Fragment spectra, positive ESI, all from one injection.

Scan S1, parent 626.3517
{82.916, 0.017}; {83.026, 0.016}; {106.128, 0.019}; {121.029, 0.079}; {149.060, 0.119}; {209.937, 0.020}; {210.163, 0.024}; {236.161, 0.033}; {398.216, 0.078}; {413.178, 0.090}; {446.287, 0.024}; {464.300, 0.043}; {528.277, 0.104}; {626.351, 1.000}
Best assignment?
Best ion formula, uncertain: C32H52NO11+. This scan alone may not settle the call. Confidence 0.64. Eluted at 5.9 min.
Assigned peaks: 626.351 C32H52NO11+ precursor | 464.300 C26H42NO6+ | 398.216 C20H32NO7+ | 149.060 C9H9O2+ | 121.029 C7H5O2+

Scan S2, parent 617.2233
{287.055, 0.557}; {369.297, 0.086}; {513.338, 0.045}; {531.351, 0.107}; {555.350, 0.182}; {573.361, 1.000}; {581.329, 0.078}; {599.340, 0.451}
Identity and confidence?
C31H37O13+; most likely C31H36O13 as [M+H]+. No structure assigned. Eluted at 5.9 min.

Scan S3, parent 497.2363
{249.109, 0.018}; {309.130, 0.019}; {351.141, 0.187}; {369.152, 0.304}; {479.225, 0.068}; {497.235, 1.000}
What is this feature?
Precursor loses H2O to 479.225. Tentative formulas, best first: C23H38NaO10+ (96% of fragment height). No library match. Eluted at 5.9 min.

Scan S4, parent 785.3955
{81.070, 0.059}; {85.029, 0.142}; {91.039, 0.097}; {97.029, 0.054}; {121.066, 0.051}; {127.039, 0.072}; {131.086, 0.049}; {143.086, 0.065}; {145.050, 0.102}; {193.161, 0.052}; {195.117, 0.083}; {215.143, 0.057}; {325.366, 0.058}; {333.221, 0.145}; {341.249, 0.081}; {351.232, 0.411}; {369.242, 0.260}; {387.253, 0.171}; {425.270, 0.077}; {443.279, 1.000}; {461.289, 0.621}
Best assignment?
Best ion formula, uncertain: C39H61O16+. Likely class: Steroids and steroid derivatives. Confidence 0.82. Eluted at 6.0 min.
Assigned peaks: 461.289 C27H41O6+ | 443.279 C27H39O5+ | 425.270 C27H37O4+ | 387.253 C24H35O4+ | 369.242 C24H33O3+ | 351.232 C24H31O2+ | 341.249 C23H33O2+ | 333.221 C24H29O+ | 215.143 C15H19O+ | 195.117 C15H15+ | 145.050 C6H9O4+ | 143.086 C11H11+ | 131.086 C10H11+ | 127.039 C6H7O3+ | 121.066 C8H9O+ | 97.029 C5H5O2+ | 91.039 C3H7O3+ | 85.029 C4H5O2+ | 81.070 C6H9+

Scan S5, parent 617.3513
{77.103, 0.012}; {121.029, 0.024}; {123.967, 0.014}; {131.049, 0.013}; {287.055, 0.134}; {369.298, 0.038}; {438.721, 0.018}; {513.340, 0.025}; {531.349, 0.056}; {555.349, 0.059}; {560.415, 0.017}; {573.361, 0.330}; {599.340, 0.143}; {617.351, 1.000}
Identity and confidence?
C29H54NaO12+; most likely C29H54O12 as [M+Na]+. No structure assigned. Confidence 0.89. Eluted at 5.9 min.
Assigned peaks: 617.351 C29H54NaO12+ precursor | 599.340 C29H52NaO11+ (loss of H2O) | 573.361 C28H54NaO10+ (loss of CO2) | 555.349 C28H52NaO9+ (loss of CH2O3) | 531.349 C26H52NaO9+ (loss of C3H2O3) | 369.298 C20H42NaO4+ | 131.049 C9H7O+ | 121.029 C7H5O2+

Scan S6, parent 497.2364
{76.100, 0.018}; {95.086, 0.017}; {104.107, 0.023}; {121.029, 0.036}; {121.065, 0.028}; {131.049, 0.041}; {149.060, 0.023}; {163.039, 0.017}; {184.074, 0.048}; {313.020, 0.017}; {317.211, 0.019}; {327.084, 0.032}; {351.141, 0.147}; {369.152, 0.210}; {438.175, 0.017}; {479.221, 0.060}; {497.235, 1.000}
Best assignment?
Fragments with one fitting formula: 121.065 C8H9O+, 104.107 C5H14NO+, 95.086 C7H11+. No formula scored well. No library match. Eluted at 5.9 min.

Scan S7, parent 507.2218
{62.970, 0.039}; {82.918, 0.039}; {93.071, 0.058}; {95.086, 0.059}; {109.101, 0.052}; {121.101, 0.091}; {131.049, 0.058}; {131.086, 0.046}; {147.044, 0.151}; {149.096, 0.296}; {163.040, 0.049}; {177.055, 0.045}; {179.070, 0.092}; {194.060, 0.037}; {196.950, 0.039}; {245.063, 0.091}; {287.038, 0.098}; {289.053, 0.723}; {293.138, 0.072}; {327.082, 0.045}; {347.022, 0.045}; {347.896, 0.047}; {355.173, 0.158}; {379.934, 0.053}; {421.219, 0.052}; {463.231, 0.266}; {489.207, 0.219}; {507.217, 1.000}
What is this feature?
Precursor loses CO2 to 463.231. Fragments with one fitting formula: 131.086 C10H11+, 121.101 C9H13+, 109.101 C8H13+, 95.086 C7H11+, 93.071 C7H9+. No formula scored well. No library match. Eluted at 6.0 min.

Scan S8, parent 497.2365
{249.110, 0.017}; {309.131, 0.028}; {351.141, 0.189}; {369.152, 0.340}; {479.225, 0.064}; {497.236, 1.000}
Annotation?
Tentative formulas, best first: C23H38NaO10+ (96% of fragment height). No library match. Eluted at 5.9 min.

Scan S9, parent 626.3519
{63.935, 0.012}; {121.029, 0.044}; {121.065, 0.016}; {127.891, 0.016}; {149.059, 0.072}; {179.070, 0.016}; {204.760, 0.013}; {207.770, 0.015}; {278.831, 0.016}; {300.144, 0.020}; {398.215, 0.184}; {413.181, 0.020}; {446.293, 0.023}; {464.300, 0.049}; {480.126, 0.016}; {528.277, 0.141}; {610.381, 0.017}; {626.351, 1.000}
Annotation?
Precursor loses C6H10O5 to 464.300. Tentative formulas, best first: C30H53NNaO11+ (67% of fragment height). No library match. Eluted at 5.9 min.

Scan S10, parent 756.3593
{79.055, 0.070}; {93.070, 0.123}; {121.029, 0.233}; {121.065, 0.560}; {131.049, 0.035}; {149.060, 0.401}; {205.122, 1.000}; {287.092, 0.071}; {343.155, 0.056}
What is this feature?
Fragments with one fitting formula: 121.065 C8H9O+, 93.070 C7H9+, 79.055 C6H7+. Tentative formulas, best first: C40H54NO13+ (94% of fragment height). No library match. Eluted at 6.0 min.

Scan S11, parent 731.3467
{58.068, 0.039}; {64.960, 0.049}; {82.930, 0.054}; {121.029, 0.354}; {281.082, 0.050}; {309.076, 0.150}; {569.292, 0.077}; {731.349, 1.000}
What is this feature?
Best ion formula, uncertain: C33H56NaO16+. This ion alone may not settle the call. Confidence 0.73. Eluted at 5.9 min.
Assigned peaks: 731.349 C33H56NaO16+ precursor | 569.292 C27H46NaO11+ | 309.076 C18H13O5+ | 281.082 C17H13O4+ | 121.029 C7H5O2+

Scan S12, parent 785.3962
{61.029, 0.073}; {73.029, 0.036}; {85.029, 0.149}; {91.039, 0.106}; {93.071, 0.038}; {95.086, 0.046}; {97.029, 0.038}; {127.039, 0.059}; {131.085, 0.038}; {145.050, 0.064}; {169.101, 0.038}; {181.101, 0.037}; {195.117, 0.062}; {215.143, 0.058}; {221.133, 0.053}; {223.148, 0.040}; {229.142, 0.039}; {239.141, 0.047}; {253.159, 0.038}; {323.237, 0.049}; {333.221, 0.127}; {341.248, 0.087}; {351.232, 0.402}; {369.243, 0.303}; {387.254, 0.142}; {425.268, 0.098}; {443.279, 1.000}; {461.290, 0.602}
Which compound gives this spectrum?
Best ion formula, uncertain: C39H61O16+. Likely class: Steroids and steroid derivatives. Confidence 0.82. Eluted at 6.0 min.
Assigned peaks: 461.290 C27H41O6+ | 443.279 C27H39O5+ | 425.268 C27H37O4+ | 387.254 C24H35O4+ | 369.243 C24H33O3+ | 351.232 C24H31O2+ | 341.248 C23H33O2+ | 333.221 C24H29O+ | 323.237 C23H31O+ | 221.133 C17H17+ | 215.143 C15H19O+ | 195.117 C15H15+ | 145.050 C6H9O4+ | 127.039 C6H7O3+ | 95.086 C7H11+ | 91.039 C3H7O3+ | 85.029 C4H5O2+ | 61.029 C2H5O2+

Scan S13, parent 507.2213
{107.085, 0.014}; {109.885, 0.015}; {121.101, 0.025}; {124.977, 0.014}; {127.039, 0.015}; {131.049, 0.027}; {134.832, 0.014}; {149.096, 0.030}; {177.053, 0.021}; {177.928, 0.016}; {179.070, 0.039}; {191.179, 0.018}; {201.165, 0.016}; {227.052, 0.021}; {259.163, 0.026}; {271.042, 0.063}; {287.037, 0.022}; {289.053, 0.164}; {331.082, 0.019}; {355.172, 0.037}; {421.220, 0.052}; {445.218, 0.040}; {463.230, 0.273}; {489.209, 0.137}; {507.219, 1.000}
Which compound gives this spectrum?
C24H36NaO10+; most likely C24H36O10 as [M+Na]+. No structure assigned. Confidence 0.73. Eluted at 6.0 min.
Assigned peaks: 507.219 C24H36NaO10+ precursor | 489.209 C24H34NaO9+ (loss of H2O) | 463.230 C23H36NaO8+ (loss of CO2) | 421.220 C21H34NaO7+ (loss of C3H2O3) | 355.172 C16H28NaO7+ | 289.053 C9H14NaO9+ | 287.037 C9H12NaO9+ | 271.042 C9H12NaO8+ | 227.052 C8H12NaO6+ | 201.165 C15H21+ | 191.179 C14H23+ | 179.070 C10H11O3+ | 177.053 C8H10NaO3+ | 149.096 C10H13O+ | 131.049 C9H7O+ | 127.039 C6H7O3+ | 121.101 C9H13+ | 107.085 C8H11+

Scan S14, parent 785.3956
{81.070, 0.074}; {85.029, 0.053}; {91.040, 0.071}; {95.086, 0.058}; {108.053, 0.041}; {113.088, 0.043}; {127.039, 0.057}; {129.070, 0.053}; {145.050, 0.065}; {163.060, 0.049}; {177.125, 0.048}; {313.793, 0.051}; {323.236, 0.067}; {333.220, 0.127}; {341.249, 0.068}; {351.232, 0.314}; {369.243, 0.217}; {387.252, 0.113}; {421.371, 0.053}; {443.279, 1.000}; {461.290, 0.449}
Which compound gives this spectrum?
Best ion formula, uncertain: C39H61O16+. Likely class: Steroids and steroid derivatives. Confidence 0.82. Eluted at 6.1 min.
Assigned peaks: 461.290 C27H41O6+ | 443.279 C27H39O5+ | 387.252 C24H35O4+ | 369.243 C24H33O3+ | 351.232 C24H31O2+ | 341.249 C23H33O2+ | 333.220 C24H29O+ | 323.236 C23H31O+ | 163.060 C6H11O5+ | 145.050 C6H9O4+ | 129.070 C10H9+ | 127.039 C6H7O3+ | 95.086 C7H11+ | 91.040 C3H7O3+ | 85.029 C4H5O2+ | 81.070 C6H9+

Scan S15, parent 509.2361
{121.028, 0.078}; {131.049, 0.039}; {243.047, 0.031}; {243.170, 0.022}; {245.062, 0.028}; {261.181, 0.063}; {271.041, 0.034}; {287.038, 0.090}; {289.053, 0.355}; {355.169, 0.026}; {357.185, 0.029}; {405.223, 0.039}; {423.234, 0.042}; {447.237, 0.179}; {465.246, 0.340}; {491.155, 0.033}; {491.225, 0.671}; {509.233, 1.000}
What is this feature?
Precursor loses H2O to 491.225, CO2 to 465.246. Tentative formulas, best first: C25H32F3N4O4+ (94% of fragment height). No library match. Eluted at 6.1 min.

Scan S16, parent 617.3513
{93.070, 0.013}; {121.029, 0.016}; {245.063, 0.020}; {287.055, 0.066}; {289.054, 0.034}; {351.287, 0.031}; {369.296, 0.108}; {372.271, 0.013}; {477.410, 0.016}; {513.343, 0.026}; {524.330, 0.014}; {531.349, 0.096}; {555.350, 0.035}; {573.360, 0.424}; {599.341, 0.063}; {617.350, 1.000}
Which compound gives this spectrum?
C29H54NaO12+; most likely C29H54O12 as [M+Na]+. No structure assigned. Confidence 0.89. Eluted at 5.9 min.
Assigned peaks: 617.350 C29H54NaO12+ precursor | 599.341 C29H52NaO11+ (loss of H2O) | 573.360 C28H54NaO10+ (loss of CO2) | 555.350 C28H52NaO9+ (loss of CH2O3) | 531.349 C26H52NaO9+ (loss of C3H2O3) | 513.343 C28H49O8+ | 369.296 C20H42NaO4+ | 351.287 C20H40NaO3+ | 289.054 C9H14NaO9+ | 245.063 C8H14NaO7+

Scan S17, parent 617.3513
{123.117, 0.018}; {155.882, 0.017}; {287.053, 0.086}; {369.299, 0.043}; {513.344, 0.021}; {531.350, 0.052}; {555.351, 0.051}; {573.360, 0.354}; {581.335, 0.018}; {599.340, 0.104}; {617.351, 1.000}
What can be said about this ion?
C29H54NaO12+; most likely C29H54O12 as [M+Na]+. No structure assigned. Confidence 0.90. Eluted at 5.9 min.
Assigned peaks: 617.351 C29H54NaO12+ precursor | 599.340 C29H52NaO11+ (loss of H2O) | 573.360 C28H54NaO10+ (loss of CO2) | 555.351 C28H52NaO9+ (loss of CH2O3) | 531.350 C26H52NaO9+ (loss of C3H2O3) | 513.344 C28H49O8+ | 123.117 C9H15+

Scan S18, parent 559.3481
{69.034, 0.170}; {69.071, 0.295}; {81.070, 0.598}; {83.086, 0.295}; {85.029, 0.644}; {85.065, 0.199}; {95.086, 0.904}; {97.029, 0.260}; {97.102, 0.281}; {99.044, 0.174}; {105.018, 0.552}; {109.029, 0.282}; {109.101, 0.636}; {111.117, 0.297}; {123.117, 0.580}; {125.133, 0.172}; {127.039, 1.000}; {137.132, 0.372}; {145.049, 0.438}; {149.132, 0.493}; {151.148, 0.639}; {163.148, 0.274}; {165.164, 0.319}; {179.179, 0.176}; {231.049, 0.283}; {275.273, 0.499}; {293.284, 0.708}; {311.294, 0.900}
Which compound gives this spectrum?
Best ion formula, uncertain: C29H51O10+. Confidence 0.81. Eluted at 5.8 min.
Assigned peaks: 311.294 C20H39O2+ | 293.284 C20H37O+ | 275.273 C20H35+ | 231.049 C9H11O7+ | 179.179 C13H23+ | 165.164 C12H21+ | 163.148 C12H19+ | 151.148 C11H19+ | 149.132 C11H17+ | 145.049 C6H9O4+ | 137.132 C10H17+ | 127.039 C6H7O3+ | 125.133 C9H17+ | 123.117 C9H15+ | 111.117 C8H15+ | 109.101 C8H13+ | 109.029 C6H5O2+ | 105.018 C3H5O4+ | 99.044 C5H7O2+ | 97.102 C7H13+ | 97.029 C5H5O2+ | 95.086 C7H11+ | 85.065 C5H9O+ | 85.029 C4H5O2+ | 83.086 C6H11+ | 81.070 C6H9+ | 69.071 C5H9+ | 69.034 C4H5O+

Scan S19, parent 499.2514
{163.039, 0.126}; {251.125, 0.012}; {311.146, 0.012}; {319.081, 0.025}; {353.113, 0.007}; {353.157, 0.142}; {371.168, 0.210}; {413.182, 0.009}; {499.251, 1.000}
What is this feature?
Best ion formula, uncertain: C23H40NaO10+. This ion alone may not settle the call. Confidence 0.55. Eluted at 6.0 min.
Assigned peaks: 499.251 C23H40NaO10+ precursor | 371.168 C16H28NaO8+ | 353.157 C16H26NaO7+ | 311.146 C14H24NaO6+ | 251.125 C12H20NaO4+ | 163.039 C9H7O3+

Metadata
Source: Vitex agnus-castus
MS platform: Orbitrap Fusion
Run details: setting: botanical garden, adult live plants; material: leaf
Dataset: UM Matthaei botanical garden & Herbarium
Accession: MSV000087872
